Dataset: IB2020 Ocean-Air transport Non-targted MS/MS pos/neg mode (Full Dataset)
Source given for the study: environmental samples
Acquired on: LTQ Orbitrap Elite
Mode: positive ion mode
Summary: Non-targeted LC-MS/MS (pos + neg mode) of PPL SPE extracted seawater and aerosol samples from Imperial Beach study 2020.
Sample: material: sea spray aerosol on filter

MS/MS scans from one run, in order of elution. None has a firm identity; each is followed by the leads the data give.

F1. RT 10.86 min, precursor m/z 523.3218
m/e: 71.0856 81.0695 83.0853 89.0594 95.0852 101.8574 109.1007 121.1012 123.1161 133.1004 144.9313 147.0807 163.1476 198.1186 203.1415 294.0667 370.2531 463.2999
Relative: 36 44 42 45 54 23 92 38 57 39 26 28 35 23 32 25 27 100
ann: [C5H11+] [C6H9+] [C6H11+] - [C7H11+] - [C8H13+] [C9H13+] [C9H15+] [C10H13+] - [C10H11O+] [C12H19+] - [C14H19O+] - - [C25H44NaO6+]
Ion C27H48NaO8+, likely [M+Na]+ of C27H48O8; structure open. A better scan would help confirm this. Estimated probability 0.91.
Possible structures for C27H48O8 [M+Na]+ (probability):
- 25% 2,3-diacetyloxypropyl 12-acetyloxyoctadecanoate, CCCCCCC(CCCCCCCCCCC(=O)OCC(COC(C)=O)OC(C)=O)OC(C)=O
- 7% CCCCCCCC(CCCCCCCCCC(=O)OCC(COC(C)=O)OC(C)=O)OC(C)=O
- 5% 1,3-diacetyloxypropan-2-yl 10-acetyloxyoctadecanoate, CCCCCCCCC(CCCCCCCCC(=O)OC(COC(C)=O)COC(C)=O)OC(C)=O
- 3% 1,3-diacetyloxypropan-2-yl 9-acetyloxyoctadecanoate, CCCCCCCCCC(CCCCCCCC(=O)OC(COC(C)=O)COC(C)=O)OC(C)=O
- 60% other

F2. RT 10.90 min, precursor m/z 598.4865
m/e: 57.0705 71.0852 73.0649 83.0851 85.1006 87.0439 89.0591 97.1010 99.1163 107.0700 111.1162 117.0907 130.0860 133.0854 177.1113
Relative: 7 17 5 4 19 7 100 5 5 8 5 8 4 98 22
ann: [C4H9+] [C5H11+] [C4H9O+] [C6H11+] [C6H13+] [C4H7O2+] - [C7H13+] [C7H15+] [C4H11O3+] [C8H15+] [C6H13O2+] - - -
[M+NH4]+ of C31H64O9; a weak lead is CCCCCCCCCCCCCCCOCCOCCOCCOCCOCCOCCOCCOCCO or something close to it. Likely class: Organooxygen compounds. Estimated probability 0.66.
Possible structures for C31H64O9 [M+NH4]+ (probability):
- 66% CCCCCCCCCCCCCCCOCCOCCOCCOCCOCCOCCOCCOCCO
- 34% other

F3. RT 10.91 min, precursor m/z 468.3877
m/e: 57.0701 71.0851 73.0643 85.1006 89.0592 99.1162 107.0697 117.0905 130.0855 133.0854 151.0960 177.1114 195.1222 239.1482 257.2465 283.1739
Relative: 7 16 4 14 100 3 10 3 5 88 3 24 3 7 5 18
ann: [C4H9+] [C5H11+] - [C6H13+] - - [C4H11O3+] - - - - - - [C10H23O6+] [C16H33O2+] [C12H27O7+]
Ion C24H54NO7+, likely [M+NH4]+ of C24H50O7; structure open. Likely class: Organooxygen compounds. Estimated probability 0.82.
Possible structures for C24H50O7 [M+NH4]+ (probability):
- 38% Hexaethylene glycol monododecyl ether, CCCCCCCCCCCCOCCOCCOCCOCCOCCOCCO
- 5% CCCCCCCCCCC(C)OCCOCCOCCOCCOCCOCCO (in silico)
- 57% other

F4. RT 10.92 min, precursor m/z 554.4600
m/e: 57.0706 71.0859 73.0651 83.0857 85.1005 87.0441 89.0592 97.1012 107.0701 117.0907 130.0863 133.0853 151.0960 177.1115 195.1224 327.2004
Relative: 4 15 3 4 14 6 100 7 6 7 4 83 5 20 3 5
ann: [C4H9+] [C5H11+] - - [C6H13+] [C4H7O2+] - [C7H13+] [C4H11O3+] [C6H13O2+] - - [C6H15O4+] - - [C14H31O8+]
[M+NH4]+ of C29H60O8; a weak lead is CCCCCCCCCCCCCCCOCCOCCOCCOCCOCCOCCOCCO or something close to it. Likely class: Organooxygen compounds. Estimated probability 0.62.
Possible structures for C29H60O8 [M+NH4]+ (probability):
- 62% CCCCCCCCCCCCCCCOCCOCCOCCOCCOCCOCCOCCO
- 38% other

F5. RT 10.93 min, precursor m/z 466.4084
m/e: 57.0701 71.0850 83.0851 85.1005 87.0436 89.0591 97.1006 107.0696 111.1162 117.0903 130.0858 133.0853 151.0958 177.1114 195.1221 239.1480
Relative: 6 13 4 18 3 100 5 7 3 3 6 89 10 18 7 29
ann: [C4H9+] [C5H11+] - [C6H13+] - - [C7H13+] [C4H11O3+] - - - - [C6H15O4+] - [C8H19O5+] [C10H23O6+]
[M+NH4]+ of C25H52O6; a weak lead is CCCCCCCCCCCCCCCOCCOCCOCCOCCOCCO or something close to it. Likely class: Organooxygen compounds. Estimated probability 0.52.
Possible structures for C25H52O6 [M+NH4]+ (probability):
- 52% CCCCCCCCCCCCCCCOCCOCCOCCOCCOCCO
- 48% other

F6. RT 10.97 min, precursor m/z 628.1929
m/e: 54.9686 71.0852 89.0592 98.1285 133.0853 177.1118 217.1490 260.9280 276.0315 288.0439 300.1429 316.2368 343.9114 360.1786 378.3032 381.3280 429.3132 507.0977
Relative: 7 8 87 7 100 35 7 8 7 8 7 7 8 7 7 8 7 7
Low-mass fragments fit 133.0853 C6H13O3+, 89.0592 C4H9O2+, 71.0852 C5H11+. Commonly read as 133.0853 (polyethylene glycol unit), 89.0592 (polyethylene glycol unit), though other structures fit. No formula scored well. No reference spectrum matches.

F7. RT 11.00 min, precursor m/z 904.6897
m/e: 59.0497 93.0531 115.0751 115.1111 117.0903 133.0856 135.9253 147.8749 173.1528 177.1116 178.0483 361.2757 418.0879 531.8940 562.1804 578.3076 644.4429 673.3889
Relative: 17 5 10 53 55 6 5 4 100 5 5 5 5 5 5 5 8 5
ann: [C3H7O+] - [C6H11O2+] [C7H15O+] [C6H13O2+] [C6H13O3+] - - [C10H21O2+] [C8H17O4+] [C9H8NO3+] - - - - - - -
Ion formula probably C46H98NO15+. Estimated probability 0.61.
Possible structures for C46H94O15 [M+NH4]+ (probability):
- 38% CCCCOCC(C)OCC(C)OCC(C)OCC(C)OCC(C)OCC(C)OCC(C)OCC(C)OCC(C)OCC(C)OCC(C)OCC(C)OCC(C)OCC(C)O
- 11% CCCCOC(C)COC(C)COC(C)COC(C)COC(C)COC(C)COC(C)COC(C)COC(C)COC(C)COC(C)COC(C)COC(C)COC(C)CO
- 51% other

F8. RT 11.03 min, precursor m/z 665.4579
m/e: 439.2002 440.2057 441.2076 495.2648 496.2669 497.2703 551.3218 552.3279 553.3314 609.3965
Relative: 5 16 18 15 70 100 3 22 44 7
Ion formula probably C42H64O4P+. What was isolated is the M+2 isotope of that ion.

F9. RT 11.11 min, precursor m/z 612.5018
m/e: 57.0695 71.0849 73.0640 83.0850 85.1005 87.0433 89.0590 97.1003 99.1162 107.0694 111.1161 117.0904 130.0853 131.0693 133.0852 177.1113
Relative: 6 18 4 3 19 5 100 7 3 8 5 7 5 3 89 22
ann: [C4H9+] [C5H11+] [C4H9O+] - [C6H13+] [C4H7O2+] - [C7H13+] - [C4H11O3+] [C8H15+] [C6H13O2+] - - - -
[M+NH4]+ of C32H66O9; a weak lead is CCCCCCCCCCCCCCCCOCCOCCOCCOCCOCCOCCOCCOCCO or something close to it. Likely class: Organooxygen compounds. Estimated probability 0.70.
Possible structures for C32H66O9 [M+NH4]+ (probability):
- 70% CCCCCCCCCCCCCCCCOCCOCCOCCOCCOCCOCCOCCOCCO
- 30% other

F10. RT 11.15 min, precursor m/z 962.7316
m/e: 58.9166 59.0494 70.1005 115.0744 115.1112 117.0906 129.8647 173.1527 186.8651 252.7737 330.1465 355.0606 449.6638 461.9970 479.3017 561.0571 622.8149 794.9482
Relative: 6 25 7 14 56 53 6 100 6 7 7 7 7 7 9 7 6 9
Low-mass fragments fit 173.1527 C10H21O2+, 117.0906 C6H13O2+, 115.1112 C7H15O+, 115.0744 C6H11O2+, 59.0494 C3H7O+. No formula scored well. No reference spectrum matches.

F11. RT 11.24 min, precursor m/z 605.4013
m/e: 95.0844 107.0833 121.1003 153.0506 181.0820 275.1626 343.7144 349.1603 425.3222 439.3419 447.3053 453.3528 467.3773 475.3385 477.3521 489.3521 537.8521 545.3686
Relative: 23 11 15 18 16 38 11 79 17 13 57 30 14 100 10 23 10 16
ann: [C7H11+] - [C9H13+] - [C8H14NaO3+] [C17H23O3+] - [C17H26NaO6+] [C23H46NaO5+] - [C25H44NaO5+] [C25H50NaO5+] - - [C27H50NaO5+] [C28H50NaO5+] - -
Ion C33H58NaO8+, likely [M+Na]+ of C33H58O8; structure open. A better scan would help confirm this. Estimated probability 0.72.

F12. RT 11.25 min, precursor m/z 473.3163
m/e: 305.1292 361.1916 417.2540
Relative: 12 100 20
ann: [C17H22O3P+] [C21H30O3P+] [C25H38O3P+]
Ion formula probably C29H46O3P+. Estimated probability 0.72.
Possible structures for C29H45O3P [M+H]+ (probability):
- 30% CC(C)(C)c1ccc(OP(C)(=O)Oc2ccc(C(C)(C)C)cc2C(C)(C)C)c(C(C)(C)C)c1
- 11% bis(2,4-ditert-butylphenyl) methyl phosphite, COP(Oc1ccc(C(C)(C)C)cc1C(C)(C)C)Oc1ccc(C(C)(C)C)cc1C(C)(C)C
- 4% Cc1cc(C(C)(C)C)c(OP(O)Oc2ccc(C(C)(C)C)cc2C(C)(C)C)c(C(C)(C)C)c1
- 3% Cc1cc(C(C)(C)C)cc(C(C)(C)C)c1OP(O)Oc1ccc(C(C)(C)C)cc1C(C)(C)C
- 52% other

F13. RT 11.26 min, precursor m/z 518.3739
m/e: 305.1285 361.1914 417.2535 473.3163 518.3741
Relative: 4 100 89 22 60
Neutral losses: C2H7N to 473.3163. Tentative formulas, best first: C31H53NO3P+ 0.22. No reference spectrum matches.

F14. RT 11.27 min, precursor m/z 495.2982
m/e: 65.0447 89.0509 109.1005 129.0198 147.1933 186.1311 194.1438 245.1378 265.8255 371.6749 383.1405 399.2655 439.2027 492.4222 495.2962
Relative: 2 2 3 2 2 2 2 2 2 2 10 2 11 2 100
Ion formula probably C29H45NaO3P+. Another ion of the same compound would help confirm this.

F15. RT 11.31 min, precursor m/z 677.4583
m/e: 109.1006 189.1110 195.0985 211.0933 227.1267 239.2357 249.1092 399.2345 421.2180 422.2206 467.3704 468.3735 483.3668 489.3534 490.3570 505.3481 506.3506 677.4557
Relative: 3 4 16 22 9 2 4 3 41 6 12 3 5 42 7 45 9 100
ann: [C8H13+] [C9H17O4+] [C9H16NaO3+] [C9H16NaO4+] [C12H19O4+] [C16H31O+] [C12H18NaO4+] [C19H36NaO7+] [C21H34NaO7+] - [C28H51O5+] - [C28H51O6+] [C28H50NaO5+] - [C28H50NaO6+] - [precursor]
Ion formula probably C37H66NaO9+.

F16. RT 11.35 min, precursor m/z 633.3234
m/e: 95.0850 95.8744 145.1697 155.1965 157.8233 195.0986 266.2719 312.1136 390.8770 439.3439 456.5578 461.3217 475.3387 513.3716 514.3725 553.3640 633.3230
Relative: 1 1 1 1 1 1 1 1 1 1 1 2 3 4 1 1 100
Low-mass fragments fit 145.1697 C8H21N2+, 95.0850 C7H11+. No formula scored well. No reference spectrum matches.

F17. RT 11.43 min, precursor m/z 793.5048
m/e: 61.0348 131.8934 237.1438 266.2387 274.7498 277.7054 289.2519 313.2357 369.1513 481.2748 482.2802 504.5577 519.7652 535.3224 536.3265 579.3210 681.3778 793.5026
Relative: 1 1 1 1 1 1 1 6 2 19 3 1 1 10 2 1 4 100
ann: - - - - - - [C20H33O+] [C18H33O4+] [C16H26NaO8+] [C24H42NaO8+] - - - [C28H48NaO8+] - - [C34H58NaO12+] [precursor]
Ion formula probably C42H74NaO12+. Estimated probability 0.58.
Possible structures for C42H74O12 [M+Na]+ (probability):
- 11% CCCCC(CC)COC(=O)CCCCC(=O)OCC(C)COC(=O)CCCCC(=O)OCC(C)COC(=O)CCCCC(=O)OCC(CC)CCCC (in silico)
- 89% other

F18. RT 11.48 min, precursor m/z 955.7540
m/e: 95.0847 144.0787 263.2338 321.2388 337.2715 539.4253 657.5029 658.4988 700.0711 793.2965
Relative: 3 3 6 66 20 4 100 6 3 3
ann: - - [C16H32NaO+] [C18H34NaO3+] [C21H37O3+] - [C39H70NaO6+] - - -
Ion formula probably C57H104NaO9+.

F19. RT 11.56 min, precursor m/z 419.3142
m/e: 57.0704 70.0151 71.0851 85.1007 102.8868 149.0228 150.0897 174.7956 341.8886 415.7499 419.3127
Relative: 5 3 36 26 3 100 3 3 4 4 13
Tentative formulas, best first: C26H43O4+ 0.80. If right, neutral C26H42O4, [M+H]+. Under C26H43O4+: assigned ions: 149.0228 C8H5O3+, 85.1007 C6H13+, 71.0851 C5H11+, 57.0704 C4H9+. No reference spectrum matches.

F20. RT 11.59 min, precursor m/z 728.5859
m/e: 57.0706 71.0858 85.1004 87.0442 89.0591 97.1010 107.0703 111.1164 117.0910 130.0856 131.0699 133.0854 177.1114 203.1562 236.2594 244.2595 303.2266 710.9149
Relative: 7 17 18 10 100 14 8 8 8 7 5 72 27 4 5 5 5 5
ann: - [C5H11+] [C6H13+] [C4H7O2+] - [C7H13+] [C4H11O3+] [C8H15+] [C6H13O2+] - [C6H11O3+] - - - - - - -
[M+NH4]+ of C38H78O11; a weak lead is CCCCCCCCCCCCCCCCCCOCCOCCOCCOCCOCCOCCOCCOCCOCCOCCO or something close to it. Likely class: Organooxygen compounds. Estimated probability 0.65.
Possible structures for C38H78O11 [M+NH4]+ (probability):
- 65% CCCCCCCCCCCCCCCCCCOCCOCCOCCOCCOCCOCCOCCOCCOCCOCCO
- 35% other

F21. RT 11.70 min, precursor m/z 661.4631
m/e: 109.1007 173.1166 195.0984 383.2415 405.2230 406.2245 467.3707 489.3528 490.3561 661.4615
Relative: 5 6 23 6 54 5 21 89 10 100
ann: [C8H13+] [C9H17O3+] [C9H16NaO3+] [C21H35O6+] [C21H34NaO6+] - [C28H51O5+] [C28H50NaO5+] - [precursor]
Ion formula probably C37H66NaO8+.

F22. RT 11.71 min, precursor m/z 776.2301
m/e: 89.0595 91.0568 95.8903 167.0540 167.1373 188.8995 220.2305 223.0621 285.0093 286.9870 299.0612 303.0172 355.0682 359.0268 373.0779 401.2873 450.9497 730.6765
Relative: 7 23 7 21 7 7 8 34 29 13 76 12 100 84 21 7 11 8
Likely siloxane background ion. Estimated probability 0.95.

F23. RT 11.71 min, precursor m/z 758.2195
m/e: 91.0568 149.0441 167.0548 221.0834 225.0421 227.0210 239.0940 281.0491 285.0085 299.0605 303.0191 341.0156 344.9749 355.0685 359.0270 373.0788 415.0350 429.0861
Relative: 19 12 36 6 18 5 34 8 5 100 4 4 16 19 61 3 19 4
Likely siloxane background ion. Estimated probability 0.95.

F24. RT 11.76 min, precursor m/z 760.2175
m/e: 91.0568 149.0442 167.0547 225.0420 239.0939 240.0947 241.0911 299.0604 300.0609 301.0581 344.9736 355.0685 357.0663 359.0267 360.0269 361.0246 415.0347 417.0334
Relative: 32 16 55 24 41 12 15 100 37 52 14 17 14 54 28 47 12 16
Likely siloxane background ion. Estimated probability 0.95.

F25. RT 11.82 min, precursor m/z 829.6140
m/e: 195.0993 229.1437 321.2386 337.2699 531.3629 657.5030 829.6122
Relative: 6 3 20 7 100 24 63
ann: [C9H16NaO3+] - [C18H34NaO3+] [C19H38NaO3+] [C30H52NaO6+] [C39H70NaO6+] [precursor]
Ion formula probably C48H86NaO9+.
